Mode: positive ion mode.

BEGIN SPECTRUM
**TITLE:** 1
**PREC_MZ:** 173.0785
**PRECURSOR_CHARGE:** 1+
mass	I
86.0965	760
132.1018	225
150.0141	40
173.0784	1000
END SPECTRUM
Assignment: Not annotated. It comes off at 1.1 min.

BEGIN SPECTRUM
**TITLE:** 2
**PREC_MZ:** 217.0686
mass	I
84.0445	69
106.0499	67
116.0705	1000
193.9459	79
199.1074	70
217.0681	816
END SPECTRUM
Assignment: Tentative composition C7H14NaO6+. Another ion of the same compound would help confirm this. It comes off at 0.7 min.

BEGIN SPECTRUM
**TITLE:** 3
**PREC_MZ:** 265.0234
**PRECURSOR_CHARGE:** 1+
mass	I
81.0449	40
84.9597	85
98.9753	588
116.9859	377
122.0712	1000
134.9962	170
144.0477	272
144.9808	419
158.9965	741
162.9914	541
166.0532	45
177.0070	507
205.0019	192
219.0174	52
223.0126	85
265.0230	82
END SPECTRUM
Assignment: Likely calcium adduct ion: CaC7H13O8+. This scan alone may not settle the call. It comes off at 0.8 min.

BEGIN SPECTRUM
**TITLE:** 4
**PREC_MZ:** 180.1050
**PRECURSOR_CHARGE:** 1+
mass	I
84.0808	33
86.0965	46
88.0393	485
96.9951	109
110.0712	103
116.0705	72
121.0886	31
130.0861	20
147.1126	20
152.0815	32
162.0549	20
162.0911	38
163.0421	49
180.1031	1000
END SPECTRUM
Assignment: Fragments with one fitting formula: 86.0965 C5H12N+. Ranked ion formulas (unconfirmed): C7H18NO2S+ (44% of fragment height). It comes off at 0.7 min.

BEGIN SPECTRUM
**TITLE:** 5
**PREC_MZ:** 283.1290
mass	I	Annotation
84.0444	28	C4H6NO+
111.0441	86	C6H7O2+
119.0491	44	C8H7O+
123.0440	31	C7H7O2+
136.0756	542	C8H10NO+
137.0457	224
151.0611	26
165.0546	187	C9H9O3+
182.0809	344	C9H12NO3+
219.1138	60
223.1087	30
237.0873	23	C11H13N2O4+ loss of C2H6O
237.1230	139	C12H17N2O3+ loss of CH2O2
265.0817	30
265.1185	124	C13H17N2O4+ loss of H2O
283.1295	1000	C13H19N2O5+ precursor
END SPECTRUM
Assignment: Tentatively Thr-Tyr, CC(O)C(N)C(=O)NC(Cc1ccc(O)cc1)C(=O)O or a related isomer (C13H18N2O5, [M+H]+). Likely class: Carboxylic acids and derivatives. It comes off at 1.2 min.
Candidates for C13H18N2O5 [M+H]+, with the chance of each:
Thr-Tyr, CC(O)C(N)C(=O)NC(Cc1ccc(O)cc1)C(=O)O, p=0.41
not listed, p=0.59

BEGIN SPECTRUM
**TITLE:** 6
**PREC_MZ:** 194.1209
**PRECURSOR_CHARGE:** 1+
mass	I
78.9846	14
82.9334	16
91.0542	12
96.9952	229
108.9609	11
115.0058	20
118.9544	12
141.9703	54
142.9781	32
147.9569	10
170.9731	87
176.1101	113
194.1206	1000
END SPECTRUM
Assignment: Mass differences fit H2O to 176.1101. It comes off at 0.8 min.

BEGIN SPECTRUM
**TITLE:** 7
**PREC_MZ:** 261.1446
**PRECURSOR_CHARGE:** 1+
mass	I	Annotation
84.0445	42	C4H6NO+
84.0808	65	C5H10N+
85.0842	40
86.0965	1000	C5H12N+
101.0419	89
116.0705	47	C5H10NO2+
130.0498	83	C5H8NO3+
148.0603	265	C5H10NO4+
162.0760	218	C6H12NO4+ loss of C5H9NO
172.0426	614
261.1444	131	C11H21N2O5+ precursor
END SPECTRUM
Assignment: Likely Leu-Glu, CC(C)CC(N)C(=O)NC(CCC(=O)O)C(=O)O or a close isomer (C11H20N2O5, [M+H]+). Likely class: Carboxylic acids and derivatives. It comes off at 1.3 min.
Candidates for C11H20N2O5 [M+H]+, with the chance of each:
Leu-Glu, CC(C)CC(N)C(=O)NC(CCC(=O)O)C(=O)O, p=0.80
not listed, p=0.20

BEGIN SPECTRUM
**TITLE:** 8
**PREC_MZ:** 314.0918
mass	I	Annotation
97.0284	487	C5H5O2+
136.0617	1000	C5H6N5+
137.0457	143	C5H5N4O+
142.0862	57	C7H12NO2+
146.1651	73
164.0567	47	C6H6N5O+
230.1863	138
296.0809	49	C11H14N5O3S+ loss of H2O
314.0927	96	C11H16N5O4S+ precursor
END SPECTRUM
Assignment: [M+H]+ of C11H15N5O4S; best candidate, uncertain: 5'-Deoxy-5'-(methylsulfinyl)adenosine, C[S+]([O-])CC1OC(n2cnc3c(N)ncnc32)C(O)C1O. It comes off at 0.9 min.
Candidates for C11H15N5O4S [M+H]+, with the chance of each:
5'-Deoxy-5'-(methylsulfinyl)adenosine, C[S+]([O-])CC1OC(n2cnc3c(N)ncnc32)C(O)C1O, p=0.70
not listed, p=0.30

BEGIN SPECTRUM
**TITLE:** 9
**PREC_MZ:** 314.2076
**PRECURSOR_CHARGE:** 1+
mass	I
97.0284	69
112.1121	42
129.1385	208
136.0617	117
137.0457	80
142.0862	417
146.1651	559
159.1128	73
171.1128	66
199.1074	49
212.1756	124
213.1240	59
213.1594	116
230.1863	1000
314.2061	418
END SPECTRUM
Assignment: Ranked ion formulas (unconfirmed): C15H28N3O4+ (91% of fragment height). Top candidate: [M+H]+ of C15H27N3O4. Under C15H28N3O4+: peaks explained: 230.1863 C11H24N3O2+, 213.1594 C11H21N2O2+, 213.1240 C10H17N2O3+, 212.1756 C11H22N3O+, 199.1074 C9H15N2O3+, 171.1128 C8H15N2O2+, 159.1128 C7H15N2O2+, 146.1651 C7H20N3+, 142.0862 C7H12NO2+, 129.1385 C7H17N2+, 112.1121 C7H14N+, 97.0284 C5H5O2+. It comes off at 1.1 min.

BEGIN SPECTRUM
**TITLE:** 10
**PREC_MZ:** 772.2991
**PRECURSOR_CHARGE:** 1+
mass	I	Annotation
84.0445	175	C4H6NO+
96.0444	48	C5H6NO+
126.0548	643	C6H8NO2+
138.0548	1000	C7H8NO2+
144.0653	179	C6H10NO3+
168.0654	433	C8H10NO3+
186.0760	427	C8H12NO4+
204.0862	128	C8H14NO5+
276.1076	890	C11H18NO7+
479.1870	60	C19H31N2O12+
END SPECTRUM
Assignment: Likely formula C30H49N3O20 ([M+H]+, ion C30H50N3O20+). Likely class: Organooxygen compounds. It comes off at 1.4 min.
Candidates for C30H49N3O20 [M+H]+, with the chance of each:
CC(=O)NC1C(OC2C(CO)OC(O)C(NC(C)=O)C2OC(C)C(=O)O)OC(CO)C(OC2OC(CO)C(O)C(OC(C)C(=O)O)C2NC(C)=O)C1O, p=0.47
CC(=O)NC1C(OC2C(CO)OC(OC3C(CO)OC(O)C(NC(C)=O)C3OC(C)C(=O)O)C(NC(C)=O)C2OC(C)C(=O)O)OC(CO)C(O)C1O (in silico), p=0.04
not listed, p=0.49

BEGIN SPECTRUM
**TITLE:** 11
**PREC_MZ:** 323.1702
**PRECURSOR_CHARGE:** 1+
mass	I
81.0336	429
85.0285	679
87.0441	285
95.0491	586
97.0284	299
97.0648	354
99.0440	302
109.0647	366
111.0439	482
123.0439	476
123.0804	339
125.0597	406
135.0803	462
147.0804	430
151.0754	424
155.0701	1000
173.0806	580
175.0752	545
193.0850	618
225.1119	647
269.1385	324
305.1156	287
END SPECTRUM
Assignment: Mass differences fit 3 H2O to 269.1385. Ranked ion formulas (unconfirmed): C14H27O8+ (94% of fragment height). Top candidate: [M+H]+ of C14H26O8. Under C14H27O8+: peaks explained: 269.1385 C14H21O5+, 225.1119 C12H17O4+, 193.0850 C11H13O3+, 175.0752 C11H11O2+, 173.0806 C8H13O4+, 155.0701 C8H11O3+, 151.0754 C9H11O2+, 147.0804 C10H11O+, 135.0803 C9H11O+, 125.0597 C7H9O2+, 123.0804 C8H11O+, 123.0439 C7H7O2+, 111.0439 C6H7O2+, 109.0647 C7H9O+, 99.0440 C5H7O2+, 97.0648 C6H9O+, 97.0284 C5H5O2+, 95.0491 C6H7O+, 87.0441 C4H7O2+, 85.0285 C4H5O2+, 81.0336 C5H5O+. It comes off at 1.1 min.

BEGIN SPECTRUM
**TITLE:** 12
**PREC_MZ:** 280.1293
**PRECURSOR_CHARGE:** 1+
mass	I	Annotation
120.0807	1000	C8H10N+
133.0607	275	C4H9N2O3+
263.1026	105	C13H15N2O4+ loss of NH3
END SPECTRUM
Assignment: Likely Phe-Asn, NC(=O)CC(NC(=O)C(N)Cc1ccccc1)C(=O)O or a close isomer (C13H17N3O4, [M+H]+). It comes off at 1.1 min.
Candidates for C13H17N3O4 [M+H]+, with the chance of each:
Phe-Asn, NC(=O)CC(NC(=O)C(N)Cc1ccccc1)C(=O)O, p=0.71
not listed, p=0.29

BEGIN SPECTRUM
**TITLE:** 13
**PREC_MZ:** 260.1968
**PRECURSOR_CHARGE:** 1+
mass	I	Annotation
84.0444	90	C4H6NO+
84.0808	256	C5H10N+
86.0964	659	C5H12N+
129.1021	165	C6H13N2O+
130.0497	571	C5H8NO3+
130.0861	106	C6H12NO2+
147.0763	1000	C5H11N2O3+
147.1125	189	C6H15N2O2+
260.1967	130	C12H26N3O3+ precursor
END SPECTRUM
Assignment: Likely H-Lys-Leu-OH, CC(C)CC(NC(=O)C(N)CCCCN)C(=O)O or a close isomer (C12H25N3O3, [M+H]+). It comes off at 0.9 min.
Candidates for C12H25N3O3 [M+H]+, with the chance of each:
Lysyl-Isoleucine, CCC(C)C(NC(=O)C(N)CCCCN)C(=O)O, p=0.09
isoleucyl-lysine, CCC(C)C(N)C(=O)NC(CCCCN)C(=O)O, p=0.05
H-Lys-Leu-OH, CC(C)CC(NC(=O)C(N)CCCCN)C(=O)O, p=0.05
6-amino-2-(2-aminohexanoylamino)hexanoic acid, CCCCC(N)C(=O)NC(CCCCN)C(=O)O, p=0.03
not listed, p=0.78

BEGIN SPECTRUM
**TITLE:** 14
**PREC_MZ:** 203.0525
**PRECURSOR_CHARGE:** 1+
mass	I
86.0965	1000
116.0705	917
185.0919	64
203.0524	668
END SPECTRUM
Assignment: Not annotated. It comes off at 0.6 min.

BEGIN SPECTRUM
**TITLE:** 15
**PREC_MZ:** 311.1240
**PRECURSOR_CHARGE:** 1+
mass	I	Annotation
84.0444	49	C4H6NO+
84.0809	61	C5H10N+
86.0965	48	C5H12N+
91.0542	43	C7H7+
119.0492	65	C8H7O+
136.0756	1000	C8H10NO+
148.0602	101	C5H10NO4+
293.1135	80	C14H17N2O5+ loss of H2O
311.1243	373	C14H19N2O6+ precursor
END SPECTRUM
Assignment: Tentatively tyrosylglutamic acid, NC(Cc1ccc(O)cc1)C(=O)NC(CCC(=O)O)C(=O)O or a related isomer (C14H18N2O6, [M+H]+). Likely class: Carboxylic acids and derivatives. It comes off at 1.2 min.
Candidates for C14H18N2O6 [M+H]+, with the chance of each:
tyrosylglutamic acid, NC(Cc1ccc(O)cc1)C(=O)NC(CCC(=O)O)C(=O)O, p=0.66
not listed, p=0.34

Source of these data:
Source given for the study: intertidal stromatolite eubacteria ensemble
Instrument: Q Exactive
Run details: site: S8; setting: stromatolite barrage pool; method: C18 reverse phase, positive ESI, Q Exactive; material: pool water (dissolved organic matter)
Dataset: South African (Nov 2018) stromatolites Dissolved Organic Matter analysis of Schoenmakerskop barrage pool
